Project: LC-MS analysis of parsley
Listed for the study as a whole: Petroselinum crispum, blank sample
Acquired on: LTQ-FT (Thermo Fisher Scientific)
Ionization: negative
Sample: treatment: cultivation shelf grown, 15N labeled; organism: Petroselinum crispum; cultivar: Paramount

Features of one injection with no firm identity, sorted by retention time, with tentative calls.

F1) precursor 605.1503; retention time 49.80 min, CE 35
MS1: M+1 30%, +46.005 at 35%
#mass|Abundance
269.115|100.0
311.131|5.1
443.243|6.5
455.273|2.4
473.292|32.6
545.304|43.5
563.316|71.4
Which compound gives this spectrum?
Best ion formula, uncertain: C28H29O15-. A better scan would help confirm this. Some main peaks are unassigned, so the spectrum may be mixed.

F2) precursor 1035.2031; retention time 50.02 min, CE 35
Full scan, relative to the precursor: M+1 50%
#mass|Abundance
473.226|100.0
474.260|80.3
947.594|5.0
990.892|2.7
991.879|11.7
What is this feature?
Best ion formula, uncertain: C48H43O26-.
Annotated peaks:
  473.226 C37H29-

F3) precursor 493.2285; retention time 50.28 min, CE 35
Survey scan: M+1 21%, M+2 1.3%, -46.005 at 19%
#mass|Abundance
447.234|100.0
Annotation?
Best ion formula, uncertain: C22H37O12-. A better scan would help confirm this. Some main peaks are unassigned, so the spectrum may be mixed.

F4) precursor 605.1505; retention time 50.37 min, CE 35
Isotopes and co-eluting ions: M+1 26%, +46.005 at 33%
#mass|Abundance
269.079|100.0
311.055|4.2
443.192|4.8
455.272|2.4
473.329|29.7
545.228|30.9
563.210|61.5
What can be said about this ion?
Best ion formula, uncertain: C28H29O15-. A better scan would help confirm this. Some main peaks are unassigned, so the spectrum may be mixed.

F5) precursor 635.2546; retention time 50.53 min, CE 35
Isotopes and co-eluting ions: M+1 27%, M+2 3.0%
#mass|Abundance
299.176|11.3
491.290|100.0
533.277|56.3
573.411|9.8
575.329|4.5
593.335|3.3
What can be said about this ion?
Tentative formulas, best first: C36H38F3N2O3S- 0.38.

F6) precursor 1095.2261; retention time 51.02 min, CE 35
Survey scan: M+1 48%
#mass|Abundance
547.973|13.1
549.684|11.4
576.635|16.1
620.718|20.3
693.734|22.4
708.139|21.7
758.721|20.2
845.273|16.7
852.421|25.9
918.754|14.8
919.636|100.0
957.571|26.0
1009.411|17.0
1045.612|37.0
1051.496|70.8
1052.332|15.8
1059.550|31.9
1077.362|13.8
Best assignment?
Best ion formula, uncertain: C50H47O28-. This ion alone may not settle the call. Some main peaks are unassigned, so the spectrum may be mixed.

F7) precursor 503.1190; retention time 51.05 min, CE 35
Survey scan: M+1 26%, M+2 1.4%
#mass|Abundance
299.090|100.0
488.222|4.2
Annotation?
Best ion formula, uncertain: C24H23O12-. A better scan would help confirm this.

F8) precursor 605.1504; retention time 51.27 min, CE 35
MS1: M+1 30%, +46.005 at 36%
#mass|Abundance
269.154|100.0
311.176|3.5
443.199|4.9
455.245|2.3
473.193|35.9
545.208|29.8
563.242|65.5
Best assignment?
Best ion formula, uncertain: C28H29O15-. A better scan would help confirm this. Some main peaks are unassigned, so the spectrum may be mixed.
